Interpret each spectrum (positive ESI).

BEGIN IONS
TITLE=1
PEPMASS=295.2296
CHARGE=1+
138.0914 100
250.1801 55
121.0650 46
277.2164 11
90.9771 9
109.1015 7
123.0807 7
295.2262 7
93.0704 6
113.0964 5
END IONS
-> Fragments with one fitting formula: 93.0704 C7H9+. Retention 5.8 min.

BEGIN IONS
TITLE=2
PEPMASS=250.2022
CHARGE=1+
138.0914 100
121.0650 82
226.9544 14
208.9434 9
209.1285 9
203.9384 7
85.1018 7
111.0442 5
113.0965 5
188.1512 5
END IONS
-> Fragments with one fitting formula: 85.1018 C6H13+. Retention 5.9 min.

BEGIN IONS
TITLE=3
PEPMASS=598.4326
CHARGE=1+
383.3307 100
401.3412 57 C27H45O2+
255.2105 32 C19H27+
85.0290 18 C4H5O2+
213.1637 18 C16H21+
133.1012 18 C10H13+
159.1167 15 C12H15+
187.1482 12 C14H19+
95.0859 11 C7H11+
81.0703 11 C6H9+
END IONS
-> C33H60NO8+; most likely C33H56O8 as [M+NH4]+. No structure assigned. Likely class: Steroids and steroid derivatives. Retention 6.0 min.

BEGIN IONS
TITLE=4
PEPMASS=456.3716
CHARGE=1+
385.3102 100 C26H41O2+
403.3206 44 C26H43O3+
349.2893 18
129.0911 16 C7H13O2+
367.3002 16 C26H39O+
253.1948 13
95.0860 9 C7H11+
227.1793 9 C17H23+
111.0807 8 C7H11O+
81.0705 7 C6H9+
END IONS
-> [M+NH4]+ of C26H46O5; a weak lead is CC(O)C(O)CCC(C)C1CCC2C3C(O)CC4CC(O)CCC4(C)C3CC(O)C12C or something close to it. Likely class: Steroids and steroid derivatives. Retention 5.9 min.
Candidates for C26H46O5 [M+NH4]+, with the chance of each: CC(O)C(O)CCC(C)C1CCC2C3C(O)CC4CC(O)CCC4(C)C3CC(O)C12C (22%) | CC(CCC(O)CCO)C1CCC2C3C(O)CC4CC(O)CCC4(C)C3CC(O)C12C (13%) | something else (65%)

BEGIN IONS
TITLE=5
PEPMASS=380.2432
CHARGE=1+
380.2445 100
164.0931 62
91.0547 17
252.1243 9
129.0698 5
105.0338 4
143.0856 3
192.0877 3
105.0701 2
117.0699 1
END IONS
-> Fragments with one fitting formula: 129.0698 C10H9+, 91.0547 C7H7+. Possible markers: 91.0547 (benzyl or tropylium). Retention 5.3 min.

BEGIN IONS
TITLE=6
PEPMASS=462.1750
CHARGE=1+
207.0653 100 C11H11O4+
193.0502 67 C10H9O4+
149.0237 45 C8H5O3+
110.0604 42
163.0392 34 C9H7O3+
237.0761 28 C12H13O5+
109.0767 26
130.0655 21
END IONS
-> Tentative composition C23H28NO9+. Retention 5.8 min.

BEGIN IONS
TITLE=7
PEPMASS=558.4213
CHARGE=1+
117.0912 100 C6H13O2+
175.1329 42 C9H19O3+
233.1746 16 C12H25O4+
115.0756 10 C6H11O2+
101.0965 5 C6H13O+
291.2167 5 C15H31O5+
541.3939 4 C27H57O10+
99.0808 4
558.4147 2 C27H60NO10+ (precursor)
309.2267 2
END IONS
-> Tentatively PPG (9), CC(O)COC(C)COC(C)COC(C)COC(C)COC(C)COC(C)COC(C)COC(C)CO (C27H56O10, [M+NH4]+). Retention 5.8 min.
Candidates for C27H56O10 [M+NH4]+, with the chance of each: PPG (9), CC(O)COC(C)COC(C)COC(C)COC(C)COC(C)COC(C)COC(C)COC(C)CO (67%) | something else (33%)

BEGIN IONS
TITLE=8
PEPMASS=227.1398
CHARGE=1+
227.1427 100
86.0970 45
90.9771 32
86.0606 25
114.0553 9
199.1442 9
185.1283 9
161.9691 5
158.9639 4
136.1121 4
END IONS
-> Precursor loses CO to 199.1442, C2H2O to 185.1283. Fragments with one fitting formula: 136.1121 C9H14N+, 114.0553 C5H8NO2+, 86.0970 C5H12N+, 86.0606 C4H8NO+. Possible markers: 86.0970 (leucine or isoleucine immonium). Retention 5.8 min.

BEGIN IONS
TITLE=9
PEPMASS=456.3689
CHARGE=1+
385.3099 100 C26H41O2+
403.3206 31 C26H43O3+
367.2994 18 C26H39O+
129.0911 17 C7H13O2+
349.2891 17
253.1949 10
323.2730 8 C24H35+
227.1792 8 C17H23+
213.1635 7 C16H21+
159.1168 7 C12H15+
END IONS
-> [M+NH4]+ of C26H46O5; a weak lead is CC(O)C(O)CCC(C)C1CCC2C3C(O)CC4CC(O)CCC4(C)C3CC(O)C12C or something close to it. Likely class: Steroids and steroid derivatives. Retention 5.8 min.
Candidates for C26H46O5 [M+NH4]+, with the chance of each: CC(O)C(O)CCC(C)C1CCC2C3C(O)CC4CC(O)CCC4(C)C3CC(O)C12C (22%) | CC(CCC(O)CCO)C1CCC2C3C(O)CC4CC(O)CCC4(C)C3CC(O)C12C (13%) | something else (65%)

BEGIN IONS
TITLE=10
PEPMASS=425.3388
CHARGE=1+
354.2796 100 C24H36NO+
337.2521 56
372.2909 38 C24H38NO2+
319.2417 26
227.1431 12 C16H19O+
408.3107 12 C24H42NO4+
209.1321 11 C16H17+
213.1639 9 C16H21+
100.0761 9 C5H10NO+
390.2999 8 C24H40NO3+
END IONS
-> Tentatively CC(CCC(N)=O)C1CCC2C3C(O)CC4CC(O)CCC4(C)C3CC(O)C12C (C24H41NO4, [M+NH4]+). Retention 5.5 min.
Candidates for C24H41NO4 [M+NH4]+, with the chance of each: CC(CCC(N)=O)C1CCC2C3C(O)CC4CC(O)CCC4(C)C3CC(O)C12C (57%) | something else (43%)

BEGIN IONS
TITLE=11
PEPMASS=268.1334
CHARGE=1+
131.0492 100 C9H7O+
121.0650 36 C8H9O+
227.1218 31
268.1328 18 C17H18NO2+ (precursor)
86.0969 11 C5H12N+
227.1423 8
103.0545 8 C8H7+
84.0813 7 C5H10N+
93.0702 3
90.9772 2
END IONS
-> Tentatively N-trans-cinnamoyltyramine, O=C(C=Cc1ccccc1)NCCc1ccc(O)cc1 (C17H17NO2, [M+H]+). Likely class: Cinnamic acids and derivatives. Retention 5.4 min.
Candidates for C17H17NO2 [M+H]+, with the chance of each: N-trans-cinnamoyltyramine, O=C(C=Cc1ccccc1)NCCc1ccc(O)cc1 (70%) | something else (30%)

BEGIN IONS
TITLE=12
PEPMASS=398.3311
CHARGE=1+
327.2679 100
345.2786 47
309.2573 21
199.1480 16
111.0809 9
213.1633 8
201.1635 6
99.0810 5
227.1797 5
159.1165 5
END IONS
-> Fragments with one fitting formula: 159.1165 C12H15+, 111.0809 C7H11O+, 99.0810 C6H11O+. Retention 5.7 min.

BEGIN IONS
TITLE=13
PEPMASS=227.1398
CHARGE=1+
227.1391 100 C11H19N2O3+ (precursor)
86.0969 42 C5H12N+
90.9771 33
86.0605 21 C4H8NO+
185.1283 7 C9H17N2O2+
114.0552 7 C5H8NO2+
199.1443 7 C10H19N2O2+
209.1287 4 C11H17N2O2+
114.0917 4 C6H12NO+
161.9697 4
END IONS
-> [M+H]+ of C11H18N2O3; a weak lead is cyclo(L-Leu-L-4-Hyp), CC(C)CC1NC(=O)C2CC(O)CN2C1=O or something close to it. Likely class: Carboxylic acids and derivatives. Retention 5.1 min.
Candidates for C11H18N2O3 [M+H]+, with the chance of each: cyclo(L-Leu-L-4-Hyp), CC(C)CC1NC(=O)C2CC(O)CN2C1=O (9%) | CCC(C)C1NC(=O)C2CC(O)CN2C1=O (3%) | something else (88%)

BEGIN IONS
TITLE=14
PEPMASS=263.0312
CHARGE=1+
245.0200 100 C12H9N2S2+
246.0278 66 C12H10N2S2+•
263.0308 44 C12H11N2OS2+ (precursor)
169.0758 34 C11H9N2+
201.0480 30 C11H9N2S+
142.0650 25 C10H8N+
213.0479 25 C12H9N2S+
248.0065 22 C11H8N2OS2+•
228.1376 9
141.0576 8
END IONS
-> C12H11N2OS2+; most likely C12H10N2OS2 as [M+H]+. No structure assigned. Retention 5.2 min.

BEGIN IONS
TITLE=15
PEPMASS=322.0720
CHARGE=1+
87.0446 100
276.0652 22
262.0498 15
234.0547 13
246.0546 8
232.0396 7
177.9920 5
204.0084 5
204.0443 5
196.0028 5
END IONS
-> Precursor loses C2H4O2 to 262.0498. Formula candidates: C18H12NO5+, score 0.64; C10H16N3O7S+, score 0.16. Top candidate: [M+H]+ of C18H11NO5. Under C18H12NO5+: fragment formulas: 276.0652 C17H10NO3+, 234.0547 C15H8NO2+. Retention 5.2 min.

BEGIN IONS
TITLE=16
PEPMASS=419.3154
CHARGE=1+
149.0234 100 C8H5O3+
419.3216 43
85.1018 39 C6H13+
144.0444 21
137.0458 16
164.0933 9
276.1462 9
167.0335 4 C8H7O4+
109.0763 4
127.1483 3
END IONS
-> [M+H]+ of C26H42O4; a weak lead is Diisononyl phthalate, CC(C)CCCCCCOC(=O)c1ccccc1C(=O)OCCCCCCC(C)C or something close to it. A better scan would help confirm this. Retention 5.9 min.
Candidates for C26H42O4 [M+H]+, with the chance of each: Diisononyl phthalate, CC(C)CCCCCCOC(=O)c1ccccc1C(=O)OCCCCCCC(C)C (60%) | Bis(3,5,5-trimethylhexyl) phthalate, CC(CCOC(=O)c1ccccc1C(=O)OCCC(C)CC(C)(C)C)CC(C)(C)C (3%) | something else (37%)

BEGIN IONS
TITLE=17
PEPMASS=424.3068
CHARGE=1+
353.2473 100 C24H33O2+
335.2366 49 C24H31O+
371.2577 39 C24H35O3+
271.1690 26
389.2686 22 C24H37O4+
317.2261 17
253.1587 15
245.1533 14
235.1481 13
227.1425 8 C16H19O+
END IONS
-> Tentatively 7-Ketodeoxycholic acid, CC(CCC(=O)O)C1CCC2C3C(=O)CC4CC(O)CCC4(C)C3CC(O)C12C (C24H38O5, [M+NH4]+). Likely class: Steroids and steroid derivatives. Retention 5.6 min.
Candidates for C24H38O5 [M+NH4]+, with the chance of each: 7-Ketodeoxycholic acid, CC(CCC(=O)O)C1CCC2C3C(=O)CC4CC(O)CCC4(C)C3CC(O)C12C (66%) | something else (34%)

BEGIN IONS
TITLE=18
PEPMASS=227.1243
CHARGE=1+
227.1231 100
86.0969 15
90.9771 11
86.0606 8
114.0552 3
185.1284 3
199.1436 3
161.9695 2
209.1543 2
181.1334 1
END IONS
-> No annotation. Retention 5.4 min.

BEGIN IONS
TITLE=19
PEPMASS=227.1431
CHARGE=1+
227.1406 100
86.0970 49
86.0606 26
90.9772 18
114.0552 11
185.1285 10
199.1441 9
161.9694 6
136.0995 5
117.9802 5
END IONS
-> Unassigned. Retention 6.0 min.

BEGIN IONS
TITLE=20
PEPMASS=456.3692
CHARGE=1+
385.3100 100 C26H41O2+
403.3205 42 C26H43O3+
367.2993 19 C26H39O+
129.0913 18 C7H13O2+
349.2891 14
253.1955 10
145.1013 9 C11H13+
227.1789 8 C17H23+
213.1634 7 C16H21+
215.1799 7 C16H23+
END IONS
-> [M+NH4]+ of C26H46O5; a weak lead is CC(O)C(O)CCC(C)C1CCC2C3C(O)CC4CC(O)CCC4(C)C3CC(O)C12C or something close to it. Likely class: Steroids and steroid derivatives. Retention 5.9 min.
Candidates for C26H46O5 [M+NH4]+, with the chance of each: CC(O)C(O)CCC(C)C1CCC2C3C(O)CC4CC(O)CCC4(C)C3CC(O)C12C (22%) | CC(CCC(O)CCO)C1CCC2C3C(O)CC4CC(O)CCC4(C)C3CC(O)C12C (13%) | something else (65%)

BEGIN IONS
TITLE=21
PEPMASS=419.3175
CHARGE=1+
149.0234 100 C8H5O3+
85.1017 33 C6H13+
419.3212 33
137.0456 16
144.0444 11
276.1452 6
109.0760 4
164.0931 4
144.0808 3
167.0339 3
END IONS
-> C26H43O4+; most likely C26H42O4 as [M+H]+. No structure assigned. Likely class: Benzene and substituted derivatives. Retention 5.9 min.
Candidates for C26H42O4 [M+H]+, with the chance of each: Diisononyl phthalate, CC(C)CCCCCCOC(=O)c1ccccc1C(=O)OCCCCCCC(C)C (30%) | Bis(3,5,5-trimethylhexyl) phthalate, CC(CCOC(=O)c1ccccc1C(=O)OCCC(C)CC(C)(C)C)CC(C)(C)C (6%) | Dinonyl phthalate, CCCCCCCCCOC(=O)c1ccccc1C(=O)OCCCCCCCCC (5%) | something else (59%)

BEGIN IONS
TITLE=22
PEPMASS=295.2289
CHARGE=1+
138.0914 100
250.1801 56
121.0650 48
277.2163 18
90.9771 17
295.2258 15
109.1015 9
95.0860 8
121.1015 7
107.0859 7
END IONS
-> Fragments with one fitting formula: 121.1015 C9H13+, 121.0650 C8H9O+, 109.1015 C8H13+, 107.0859 C8H11+, 95.0860 C7H11+. Retention 5.8 min.

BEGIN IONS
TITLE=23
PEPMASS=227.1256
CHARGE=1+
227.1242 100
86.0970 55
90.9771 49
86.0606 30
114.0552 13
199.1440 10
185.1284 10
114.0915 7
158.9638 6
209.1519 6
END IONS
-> Fragments with one fitting formula: 86.0970 C5H12N+. Possible markers: 86.0970 (leucine or isoleucine immonium). Retention 5.6 min.

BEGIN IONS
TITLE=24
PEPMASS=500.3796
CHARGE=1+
117.0913 100 C6H13O2+
175.1329 43 C9H19O3+
233.1748 15 C12H25O4+
276.1453 13
115.0756 10 C6H11O2+
483.3524 9 C24H51O9+
101.0966 4 C6H13O+
99.0808 3
309.2280 3
291.2166 3
END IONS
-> Likely PPG (8), CC(O)COC(C)COC(C)COC(C)COC(C)COC(C)COC(C)COC(C)CO (C24H50O9, [M+NH4]+). Retention 5.4 min.
Candidates for C24H50O9 [M+NH4]+, with the chance of each: PPG (8), CC(O)COC(C)COC(C)COC(C)COC(C)COC(C)COC(C)COC(C)CO (77%) | OCCCOCCCOCCCOCCCOCCCOCCCOCCCOCCCO (5%) | CC(O)COC(C)COC(C)COC(C)COCC(C)OCC(C)OCC(C)OCC(C)O (4%) | something else (14%)

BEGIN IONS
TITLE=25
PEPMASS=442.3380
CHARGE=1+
117.0912 100 C6H13O2+
175.1329 42 C9H19O3+
425.3109 17 C21H45O8+
233.1746 14 C12H25O4+
115.0755 8 C6H11O2+
442.3349 7 C21H48NO8+ (precursor)
251.1857 6 C12H27O5+
99.0808 4 C6H11O+
101.0965 4
291.2158 2
END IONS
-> Likely PPG (7), CC(O)COC(C)COC(C)COC(C)COC(C)COC(C)COC(C)CO (C21H44O8, [M+NH4]+). Retention 5.0 min.
Candidates for C21H44O8 [M+NH4]+, with the chance of each: PPG (7), CC(O)COC(C)COC(C)COC(C)COC(C)COC(C)COC(C)CO (76%) | CC(O)COCC(C)OCC(C)OCC(C)OCC(C)OCC(C)OCC(C)O (4%) | something else (20%)

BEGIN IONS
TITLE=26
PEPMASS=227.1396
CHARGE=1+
227.1392 100 C11H19N2O3+ (precursor)
86.0970 39 C5H12N+
90.9771 31
86.0606 19 C4H8NO+
114.0553 8 C5H8NO2+
199.1442 7 C10H19N2O2+
185.1284 7 C9H17N2O2+
109.1015 6 C8H13+
181.1335 4 C10H17N2O+
136.1120 3 C9H14N+
END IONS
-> [M+H]+ of C11H18N2O3; a weak lead is cyclo(L-Leu-L-4-Hyp), CC(C)CC1NC(=O)C2CC(O)CN2C1=O or something close to it. Likely class: Carboxylic acids and derivatives. Retention 5.0 min.
Candidates for C11H18N2O3 [M+H]+, with the chance of each: cyclo(L-Leu-L-4-Hyp), CC(C)CC1NC(=O)C2CC(O)CN2C1=O (9%) | CCC(C)C1NC(=O)C2CC(O)CN2C1=O (3%) | something else (88%)

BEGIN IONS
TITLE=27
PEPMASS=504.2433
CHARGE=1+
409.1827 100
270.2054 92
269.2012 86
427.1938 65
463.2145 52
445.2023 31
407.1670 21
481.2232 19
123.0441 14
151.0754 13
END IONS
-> Fragments with one fitting formula: 123.0441 C7H7O2+. Retention 6.1 min.

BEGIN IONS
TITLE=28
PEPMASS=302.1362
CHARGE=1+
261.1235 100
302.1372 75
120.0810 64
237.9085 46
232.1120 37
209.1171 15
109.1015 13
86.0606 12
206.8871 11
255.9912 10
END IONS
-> Fragments with one fitting formula: 120.0810 C8H10N+, 109.1015 C8H13+, 86.0606 C4H8NO+. Possible markers: 120.0810 (phenylalanine immonium). Retention 5.2 min.

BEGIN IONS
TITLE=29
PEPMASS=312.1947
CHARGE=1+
91.0547 100 C7H7+
312.1956 79 C20H26NO2+ (precursor)
107.0495 22 C7H7O+
119.0493 19 C8H7O+
203.1429 15 C14H19O+
105.0702 6 C8H9+
105.0338 5 C7H5O+
129.0699 4
133.0647 4
119.0858 2
END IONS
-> Tentative composition C20H26NO2+. Retention 5.1 min.

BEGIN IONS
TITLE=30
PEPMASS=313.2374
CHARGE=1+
298.0470 100
277.2161 46 C18H29O2+
248.9005 45
109.1015 43 C8H13+
266.9110 31
81.0704 27 C6H9+
295.2274 24 C18H31O3+
173.1176 22 C9H17O3+
95.0860 22 C7H11+
93.0704 21 C7H9+
END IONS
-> Ion formula C18H33O4+; adduct and structure open. A better scan would help confirm this. Retention 5.4 min.

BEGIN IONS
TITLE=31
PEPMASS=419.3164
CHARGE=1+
149.0233 100 C8H5O3+
85.1017 34 C6H13+
419.3203 34 C26H43O4+ (precursor)
137.0457 9
144.0446 6
164.0934 6
167.0337 4 C8H7O4+
127.1483 4
165.0959 3
90.9770 2
END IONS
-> [M+H]+ of C26H42O4; probably Diisononyl phthalate, CC(C)CCCCCCOC(=O)c1ccccc1C(=O)OCCCCCCC(C)C or a near isomer. Likely class: Benzene and substituted derivatives. Retention 5.8 min.
Candidates for C26H42O4 [M+H]+, with the chance of each: Diisononyl phthalate, CC(C)CCCCCCOC(=O)c1ccccc1C(=O)OCCCCCCC(C)C (31%) | Bis(3,5,5-trimethylhexyl) phthalate, CC(CCOC(=O)c1ccccc1C(=O)OCCC(C)CC(C)(C)C)CC(C)(C)C (4%) | something else (65%)

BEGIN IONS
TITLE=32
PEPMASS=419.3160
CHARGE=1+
149.0233 100 C8H5O3+
85.1017 35 C6H13+
90.9771 8
284.1137 7
351.0484 4
302.1247 4
76.0972 3
167.0343 3
304.3549 3
127.1480 3
END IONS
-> [M+H]+ of C26H42O4; probably Diisononyl phthalate, CC(C)CCCCCCOC(=O)c1ccccc1C(=O)OCCCCCCC(C)C or a near isomer. Likely class: Benzene and substituted derivatives. Retention 5.6 min.
Candidates for C26H42O4 [M+H]+, with the chance of each: Diisononyl phthalate, CC(C)CCCCCCOC(=O)c1ccccc1C(=O)OCCCCCCC(C)C (31%) | Bis(3,5,5-trimethylhexyl) phthalate, CC(CCOC(=O)c1ccccc1C(=O)OCCC(C)CC(C)(C)C)CC(C)(C)C (4%) | something else (65%)

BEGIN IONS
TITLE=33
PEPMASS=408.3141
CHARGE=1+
354.2813 100
337.2519 83 C24H33O+
319.2415 41 C24H31+
209.1323 25 C16H17+
372.2881 15 C24H38NO2+
213.1635 15 C16H21+
199.1480 14 C15H19+
227.1432 12
100.0761 12 C5H10NO+
336.2398 12
END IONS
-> C24H42NO4+; most likely C24H41NO4 as [M+H]+. No structure assigned. Likely class: Steroids and steroid derivatives. Retention 5.6 min.
Candidates for C24H41NO4 [M+H]+, with the chance of each: CC(CCC(N)=O)C1CCC2C3C(O)CC4CC(O)CCC4(C)C3CC(O)C12C (45%) | CC(CCC(=O)O)C1CCC2C3C(O)CC4CC(N)CCC4(C)C3CC(O)C12C (5%) | something else (50%)

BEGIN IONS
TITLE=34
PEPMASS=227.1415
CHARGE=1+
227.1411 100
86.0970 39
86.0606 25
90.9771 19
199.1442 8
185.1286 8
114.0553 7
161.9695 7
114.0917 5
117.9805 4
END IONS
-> Fragments with one fitting formula: 86.0970 C5H12N+, 86.0606 C4H8NO+. Possible markers: 86.0970 (leucine or isoleucine immonium). Retention 6.1 min.

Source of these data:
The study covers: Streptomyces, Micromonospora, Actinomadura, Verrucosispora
Mass spectrometer: Q Exactive
Material: bacterial culture crude extract
Time: 7 days
Strain: PTE-029
Medium: medium A1
Extract: ethyl acetate
Method: Q Exactive, C18, positive mode
Project: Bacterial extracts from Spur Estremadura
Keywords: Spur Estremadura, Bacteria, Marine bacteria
